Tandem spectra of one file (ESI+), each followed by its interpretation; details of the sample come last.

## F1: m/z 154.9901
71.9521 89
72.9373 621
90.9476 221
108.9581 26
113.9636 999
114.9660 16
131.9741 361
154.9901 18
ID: Reads as inorganic or metal-containing ion. (p = 0.80). It comes off at 226 s.

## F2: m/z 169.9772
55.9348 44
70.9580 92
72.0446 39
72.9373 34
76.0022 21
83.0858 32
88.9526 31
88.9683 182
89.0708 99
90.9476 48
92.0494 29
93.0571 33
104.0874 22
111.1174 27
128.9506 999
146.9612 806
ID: Reads as inorganic or metal-containing ion. (p = 0.80). It comes off at 226 s.

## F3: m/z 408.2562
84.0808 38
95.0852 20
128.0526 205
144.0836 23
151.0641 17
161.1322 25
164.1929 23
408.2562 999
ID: Candidate ion formulas, none certain: C23H38NO3S+ (score 0.76, explains 79%). Top candidate: [M+H]+ of C23H37NO3S. Under C23H38NO3S+: peaks explained: 161.1322 C12H17+, 144.0836 C7H14NS+, 128.0526 C6H10NS+, 95.0852 C7H11+, 84.0808 C5H10N+. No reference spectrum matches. It comes off at 226 s.

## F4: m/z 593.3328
83.0854 16
164.0703 25
180.1017 19
271.1430 44 C16H19N2O2+
285.1592 98 C17H21N2O2+
301.1542 13
343.1650 394 C19H23N2O4+
344.1725 999 C19H24N2O4+•
345.1760 120
468.2493 80 C26H34N3O5+
469.2560 55
593.3340 90 precursor
ID: C33H45N4O6+; most likely C33H44N4O6 as [M+H]+. No structure assigned. (p = 0.74). It comes off at 229 s.
Structure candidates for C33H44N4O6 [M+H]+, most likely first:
- CCC1=C(C)C(Cc2[nH]c(C=C3N=C(CC4NC(=O)C(C)C4CC)C(C)=C3CCC(=O)O)c(CCC(=O)O)c2C)NC1=O (in silico), p=16%
- none of these, p=84%

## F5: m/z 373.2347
99.9365 6
154.1216 6
166.0797 5
167.9625 6
218.8919 5
355.2244 119 C21H32NaO3+
355.2642 10
356.2266 8
373.2346 999 precursor
ID: C21H34NaO4+; most likely C21H34O4 as [M+Na]+. No structure assigned. (p = 0.77). It comes off at 231 s.

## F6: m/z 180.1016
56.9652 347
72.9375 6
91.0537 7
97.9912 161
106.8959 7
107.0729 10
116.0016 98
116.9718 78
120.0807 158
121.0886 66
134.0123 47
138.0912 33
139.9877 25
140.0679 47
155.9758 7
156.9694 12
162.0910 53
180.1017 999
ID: The ion is C10H14NO2+. It comes off at 233 s.

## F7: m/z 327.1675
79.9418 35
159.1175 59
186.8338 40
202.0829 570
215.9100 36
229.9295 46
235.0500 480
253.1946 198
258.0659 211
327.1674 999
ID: Best ion formula, uncertain: C17H24N2NaO3+. This scan alone may not settle the call. It comes off at 236 s.

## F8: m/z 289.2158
71.0493 40 C4H7O+
85.0648 80 C5H9O+
90.9763 163
93.0697 39 C7H9+
95.0853 77 C7H11+
97.0646 507 C6H9O+
107.0852 28 C8H11+
109.1011 29 C8H13+
119.0856 29 C9H11+
121.1014 70 C9H13+
131.0855 31 C10H11+
145.1010 33 C11H13+
147.1169 77 C11H15+
161.1318 76 C12H17+
187.1477 37 C14H19+
229.1948 38 C17H25+
271.2043 33 C19H27O+
289.2151 999 precursor
ID: C19H29O2+; most likely C19H28O2 as [M+H]+. No structure assigned. (p = 0.80). It comes off at 242 s.
Structure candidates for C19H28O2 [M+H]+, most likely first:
- CC(=O)C1(C)CCC2C(CCC3=CC(=O)CCC32C)C1C, p=11%
- 17beta-hydroxy-5-androsten-3-one, CC12CCC(=O)CC1=CCC1C2CCC2(C)C(O)CCC12, p=7%
- Benorterone, CC12CCC(=O)C=C1CC1C2CCC2(C)C1CCC2(C)O, p=4%
- none of these, p=78%

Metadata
Species: Rattus norvegicus
Instrument: Q Exactive
Setting: site NY
Extract: 50% MeOH
Material: cecum
Method: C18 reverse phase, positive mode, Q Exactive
Project: CMI - SEED - Cecum Metabolomics
MassIVE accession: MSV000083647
